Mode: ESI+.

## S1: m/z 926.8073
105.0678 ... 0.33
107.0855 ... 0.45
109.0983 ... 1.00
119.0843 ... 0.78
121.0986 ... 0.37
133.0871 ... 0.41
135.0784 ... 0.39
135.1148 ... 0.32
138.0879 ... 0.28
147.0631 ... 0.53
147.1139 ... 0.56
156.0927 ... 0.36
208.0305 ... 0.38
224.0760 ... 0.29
Small ions: 119.0843 C9H11+. tR 1063 s. Collision energy 72.

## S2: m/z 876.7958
105.0689 ... 0.16 [C8H9+]
107.0852 ... 0.32 [C8H11+]
109.1007 ... 0.49 [C8H13+]
111.1145 ... 0.15
119.0835 ... 0.20
121.0999 ... 1.00 [C9H13+]
123.1142 ... 0.42
133.1011 ... 0.33 [C10H13+]
135.1150 ... 0.21 [C10H15+]
149.1315 ... 0.29 [C11H17+]
160.1225 ... 0.15 [C12H16+•]
195.1752 ... 0.17
245.2236 ... 0.20 [C18H29+]
264.2655 ... 0.31 [C18H34N+]
Best ion formula, uncertain: C55H106NO6+. tR 1069 s. Collision energy 68.

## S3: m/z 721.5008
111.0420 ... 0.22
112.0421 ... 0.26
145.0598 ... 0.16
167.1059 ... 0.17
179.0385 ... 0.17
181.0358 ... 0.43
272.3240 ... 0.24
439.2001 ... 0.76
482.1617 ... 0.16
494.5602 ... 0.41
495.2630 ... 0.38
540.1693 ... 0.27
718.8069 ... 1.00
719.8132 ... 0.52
Small ions: 145.0598 C5H9N2O3+. tR 1071 s. Collision energy 55.

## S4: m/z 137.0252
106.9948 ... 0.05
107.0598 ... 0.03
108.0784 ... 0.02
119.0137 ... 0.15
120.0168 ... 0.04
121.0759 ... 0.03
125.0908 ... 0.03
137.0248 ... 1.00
Best ion formula, uncertain: C4H9O3S+. This scan alone may not settle the call. tR 1075 s. Collision energy 8.5.

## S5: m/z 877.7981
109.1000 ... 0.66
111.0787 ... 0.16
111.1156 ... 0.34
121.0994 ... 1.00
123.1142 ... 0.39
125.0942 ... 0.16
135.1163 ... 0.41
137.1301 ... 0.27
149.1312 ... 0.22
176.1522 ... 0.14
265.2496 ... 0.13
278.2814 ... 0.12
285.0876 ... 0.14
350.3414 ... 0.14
Best ion formula, uncertain: C55H106NO6+. tR 1083 s. Collision energy 68.

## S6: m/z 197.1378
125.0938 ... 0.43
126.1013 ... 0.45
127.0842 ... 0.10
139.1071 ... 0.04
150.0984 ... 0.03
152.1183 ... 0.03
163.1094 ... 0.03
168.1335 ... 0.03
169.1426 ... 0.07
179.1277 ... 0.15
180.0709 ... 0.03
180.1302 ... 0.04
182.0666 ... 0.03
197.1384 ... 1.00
Precursor loses H2O to 179.1277, CO to 169.1426. Small ions: 126.1013 C6H12N3+. Ranked ion formulas (unconfirmed): C9H17N4O+ (38% of fragment height). tR 1084 s. Collision energy 13.

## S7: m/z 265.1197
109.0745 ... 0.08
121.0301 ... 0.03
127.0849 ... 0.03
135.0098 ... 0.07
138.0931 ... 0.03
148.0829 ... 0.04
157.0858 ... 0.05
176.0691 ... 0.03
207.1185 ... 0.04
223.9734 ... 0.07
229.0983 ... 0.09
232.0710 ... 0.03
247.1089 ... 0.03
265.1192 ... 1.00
Precursor loses H2O to 247.1089, 2 H2O to 229.0983. tR 1091 s. Collision energy 19.

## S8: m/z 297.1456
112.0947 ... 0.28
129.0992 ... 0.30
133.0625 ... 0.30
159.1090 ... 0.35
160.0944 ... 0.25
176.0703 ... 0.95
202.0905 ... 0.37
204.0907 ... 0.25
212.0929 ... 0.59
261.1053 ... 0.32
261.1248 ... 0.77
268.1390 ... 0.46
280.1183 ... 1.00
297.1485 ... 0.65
Precursor loses NH3 to 280.1183, 2 H2O to 261.1248. tR 1092 s. Collision energy 21.

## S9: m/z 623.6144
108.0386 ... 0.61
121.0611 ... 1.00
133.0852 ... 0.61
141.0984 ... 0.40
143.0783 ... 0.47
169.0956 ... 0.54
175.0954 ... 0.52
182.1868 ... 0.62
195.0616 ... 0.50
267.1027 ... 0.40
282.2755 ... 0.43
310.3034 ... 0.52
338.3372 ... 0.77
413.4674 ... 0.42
Small ions: 169.0956 C8H13N2O2+, 133.0852 C6H13O3+. Often a marker: 133.0852 (polyethylene glycol unit); isomers are possible. tR 1107 s. Collision energy 47.

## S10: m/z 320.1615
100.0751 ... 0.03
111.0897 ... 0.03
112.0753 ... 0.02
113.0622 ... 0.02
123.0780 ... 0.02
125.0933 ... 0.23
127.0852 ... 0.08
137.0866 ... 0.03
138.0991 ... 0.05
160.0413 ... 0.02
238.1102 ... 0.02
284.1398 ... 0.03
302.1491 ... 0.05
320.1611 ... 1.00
Precursor loses 2 H2O to 284.1398. Small ions: 127.0852 C6H11N2O+, 100.0751 C5H10NO+. Ranked ion formulas (unconfirmed): C13H26N3O4S+ (40% of fragment height). tR 1116 s. Collision energy 23.

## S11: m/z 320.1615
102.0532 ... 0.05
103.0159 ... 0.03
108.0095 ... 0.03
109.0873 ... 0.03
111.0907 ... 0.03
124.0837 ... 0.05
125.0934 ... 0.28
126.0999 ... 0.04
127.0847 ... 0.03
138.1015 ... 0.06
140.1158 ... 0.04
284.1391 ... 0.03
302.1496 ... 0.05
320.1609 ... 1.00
Small ions: 138.1015 C7H12N3+, 111.0907 C6H11N2+. tR 1140 s. Collision energy 23.

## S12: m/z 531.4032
104.9987 ... 1.00 [C3H5O2S+]
105.0335 ... 0.04 [C7H5O+]
111.1156 ... 0.07 [C8H15+]
114.1280 ... 0.10
115.0188 ... 0.04
119.0841 ... 0.06 [C9H11+]
121.0614 ... 0.05
133.0829 ... 0.10
143.0145 ... 0.08 [C6H7O2S+]
151.0728 ... 0.04
155.0814 ... 0.07
201.1216 ... 0.04
233.1856 ... 0.04
272.2494 ... 0.04
Best ion formula, uncertain: C30H59O5S+. The call may need more than this one scan. tR 1140 s. Collision energy 40.
Structure candidates for C30H58O5S [M+H]+, most likely first: Didodecyl 3,3'-sulphinylbispropionate, CCCCCCCCCCCCOC(=O)CC[S+]([O-])CCC(=O)OCCCCCCCCCCCC: 0.09; CCCCCCCCCCCCOC(=O)CCSCC(O)C(=O)OCCCCCCCCCCCC: 0.07; CCCCCCCCCCCCOC(=O)CCSCCC(=O)OCCCCCCCCCCCCO (in silico): 0.04; something else: 0.80

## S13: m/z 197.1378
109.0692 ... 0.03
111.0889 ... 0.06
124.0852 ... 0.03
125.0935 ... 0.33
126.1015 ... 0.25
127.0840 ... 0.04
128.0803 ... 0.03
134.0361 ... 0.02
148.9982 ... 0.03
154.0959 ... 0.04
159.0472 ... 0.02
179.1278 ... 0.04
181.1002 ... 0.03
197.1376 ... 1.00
Precursor loses H2O to 179.1278. Small ions: 154.0959 C7H12N3O+, 128.0803 C5H10N3O+, 126.1015 C6H12N3+. Ranked ion formulas (unconfirmed): C9H17N4O+ (44% of fragment height). tR 1155 s. Collision energy 13.

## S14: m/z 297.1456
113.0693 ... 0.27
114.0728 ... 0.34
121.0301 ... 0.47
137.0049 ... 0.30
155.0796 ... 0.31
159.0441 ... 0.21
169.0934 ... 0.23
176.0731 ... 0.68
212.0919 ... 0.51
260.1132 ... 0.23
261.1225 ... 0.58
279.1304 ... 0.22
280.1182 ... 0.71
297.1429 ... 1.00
Precursor loses NH3 to 280.1182. tR 1157 s. Collision energy 21.

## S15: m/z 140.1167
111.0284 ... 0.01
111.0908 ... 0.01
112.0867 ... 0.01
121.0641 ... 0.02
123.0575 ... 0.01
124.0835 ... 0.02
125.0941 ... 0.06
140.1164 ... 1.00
Precursor loses C2H4 to 112.0867. Small ions: 111.0908 C6H11N2+. tR 1174 s. Collision energy 9.

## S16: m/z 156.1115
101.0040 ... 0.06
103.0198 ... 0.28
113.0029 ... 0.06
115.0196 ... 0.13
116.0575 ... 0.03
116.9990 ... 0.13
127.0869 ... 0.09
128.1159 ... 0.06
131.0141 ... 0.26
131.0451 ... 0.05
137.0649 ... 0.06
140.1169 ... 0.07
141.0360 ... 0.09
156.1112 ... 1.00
Precursor loses CO to 128.1159. Small ions: 140.1169 C7H14N3+. tR 1190 s. Collision energy 10.

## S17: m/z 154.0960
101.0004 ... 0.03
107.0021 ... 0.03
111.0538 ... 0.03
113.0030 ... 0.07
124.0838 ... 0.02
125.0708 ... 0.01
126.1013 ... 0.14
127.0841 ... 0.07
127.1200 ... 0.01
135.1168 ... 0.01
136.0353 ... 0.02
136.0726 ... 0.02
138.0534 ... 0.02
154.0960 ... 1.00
Precursor loses HCN to 127.0841, CO to 126.1013. Small ions: 126.1013 C6H12N3+. tR 1190 s. Collision energy 10.

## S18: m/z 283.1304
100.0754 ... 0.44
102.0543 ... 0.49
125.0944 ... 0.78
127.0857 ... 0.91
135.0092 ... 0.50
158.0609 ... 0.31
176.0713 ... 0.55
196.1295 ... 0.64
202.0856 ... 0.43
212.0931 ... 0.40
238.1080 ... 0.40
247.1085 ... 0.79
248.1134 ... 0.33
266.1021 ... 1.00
Best ion formula, uncertain: C10H23N2O5S+. This scan alone may not settle the call. tR 1190 s. Collision energy 20.

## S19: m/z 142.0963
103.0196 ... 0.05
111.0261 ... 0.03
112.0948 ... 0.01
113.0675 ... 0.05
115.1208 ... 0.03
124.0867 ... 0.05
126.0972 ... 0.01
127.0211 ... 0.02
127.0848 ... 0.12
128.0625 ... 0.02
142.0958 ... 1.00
Ion C6H12N3O+, likely [M+H]+ of C6H11N3O; structure open. tR 1191 s. Collision energy 8.9.

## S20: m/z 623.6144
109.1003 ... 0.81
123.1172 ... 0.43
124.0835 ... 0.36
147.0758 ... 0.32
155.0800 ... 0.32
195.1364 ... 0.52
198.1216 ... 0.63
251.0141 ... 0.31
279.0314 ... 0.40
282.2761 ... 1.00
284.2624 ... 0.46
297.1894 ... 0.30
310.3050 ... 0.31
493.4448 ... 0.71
Small ions: 155.0800 C7H11N2O2+, 109.1003 C8H13+. tR 1199 s. Collision energy 47.

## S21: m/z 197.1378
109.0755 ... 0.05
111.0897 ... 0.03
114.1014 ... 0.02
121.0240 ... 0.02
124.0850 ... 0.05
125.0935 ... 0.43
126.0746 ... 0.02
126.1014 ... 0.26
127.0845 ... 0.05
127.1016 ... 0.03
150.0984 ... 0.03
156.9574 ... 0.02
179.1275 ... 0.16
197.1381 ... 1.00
Precursor loses H2O to 179.1275. Ranked ion formulas (unconfirmed): C9H17N4O+ (46% of fragment height). The first would be C9H16N4O as [M+H]+. Assuming C9H17N4O+: assigned ions: 179.1275 C9H15N4+, 126.1014 C6H12N3+, 124.0850 C6H10N3+, 114.1014 C5H12N3+, 109.0755 C6H9N2+. tR 1205 s. Collision energy 13.

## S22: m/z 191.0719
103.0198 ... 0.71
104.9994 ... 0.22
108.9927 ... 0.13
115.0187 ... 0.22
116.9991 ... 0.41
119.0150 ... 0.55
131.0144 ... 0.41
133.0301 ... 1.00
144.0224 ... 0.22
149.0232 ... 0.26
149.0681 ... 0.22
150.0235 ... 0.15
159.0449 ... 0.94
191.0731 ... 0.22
Precursor loses CH4O to 159.0449. tR 1206 s. Collision energy 13.

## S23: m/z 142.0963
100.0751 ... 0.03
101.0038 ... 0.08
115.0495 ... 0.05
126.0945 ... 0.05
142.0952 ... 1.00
The ion is C6H12N3O+. This scan alone may not settle the call. tR 1222 s. Collision energy 8.9.

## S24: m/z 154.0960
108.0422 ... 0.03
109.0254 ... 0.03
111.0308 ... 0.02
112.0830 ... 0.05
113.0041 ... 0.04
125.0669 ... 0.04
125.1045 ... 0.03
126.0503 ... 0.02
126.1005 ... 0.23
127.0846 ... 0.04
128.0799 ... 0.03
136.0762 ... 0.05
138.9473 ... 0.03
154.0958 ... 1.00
Precursor loses HCN to 127.0846, CO to 126.1005. tR 1222 s. Collision energy 10.

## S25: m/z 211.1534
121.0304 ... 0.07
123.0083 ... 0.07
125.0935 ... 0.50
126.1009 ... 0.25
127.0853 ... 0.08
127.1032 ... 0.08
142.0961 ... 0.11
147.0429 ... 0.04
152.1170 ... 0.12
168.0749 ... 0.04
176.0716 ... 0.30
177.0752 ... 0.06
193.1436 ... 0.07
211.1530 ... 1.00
Precursor loses H2O to 193.1436. Small ions: 152.1170 C8H14N3+, 142.0961 C6H12N3O+, 127.0853 C6H11N2O+. tR 1223 s. Collision energy 14.

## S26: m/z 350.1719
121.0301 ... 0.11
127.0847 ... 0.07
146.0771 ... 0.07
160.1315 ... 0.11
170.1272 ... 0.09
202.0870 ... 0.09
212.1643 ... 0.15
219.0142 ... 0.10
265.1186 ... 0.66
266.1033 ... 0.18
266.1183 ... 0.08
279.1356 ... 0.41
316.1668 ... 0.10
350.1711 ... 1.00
Small ions: 170.1272 C8H16N3O+, 160.1315 C8H18NO2+. tR 1230 s. Collision energy 26.

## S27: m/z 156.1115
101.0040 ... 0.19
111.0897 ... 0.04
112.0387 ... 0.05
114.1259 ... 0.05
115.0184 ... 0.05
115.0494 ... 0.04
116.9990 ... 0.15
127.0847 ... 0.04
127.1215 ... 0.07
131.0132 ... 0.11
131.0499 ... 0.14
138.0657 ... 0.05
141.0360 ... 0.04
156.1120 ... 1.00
Precursor loses CH3NO to 111.0897. tR 1238 s. Collision energy 10.

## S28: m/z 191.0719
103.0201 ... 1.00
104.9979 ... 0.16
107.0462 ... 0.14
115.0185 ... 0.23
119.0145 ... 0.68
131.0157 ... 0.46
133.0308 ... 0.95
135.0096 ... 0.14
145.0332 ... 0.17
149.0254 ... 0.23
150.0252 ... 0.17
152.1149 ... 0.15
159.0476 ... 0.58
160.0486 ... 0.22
Precursor loses C3H6 to 149.0254, C4H8 to 135.0096. tR 1239 s. Collision energy 13.

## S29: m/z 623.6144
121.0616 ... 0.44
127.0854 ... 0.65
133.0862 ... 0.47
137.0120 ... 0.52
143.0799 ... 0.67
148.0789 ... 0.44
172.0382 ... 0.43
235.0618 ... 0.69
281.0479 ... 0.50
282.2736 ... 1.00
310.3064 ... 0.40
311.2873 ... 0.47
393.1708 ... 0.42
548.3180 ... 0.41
Small ions: 143.0799 C6H11N2O2+, 127.0854 C6H11N2O+. tR 1246 s. Collision energy 47.

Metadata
Organism: Homo sapiens
Mass spectrometer: Agilent 6550 QTOF
Method: HILIC positive mode
Material: follicular fluid
Sample: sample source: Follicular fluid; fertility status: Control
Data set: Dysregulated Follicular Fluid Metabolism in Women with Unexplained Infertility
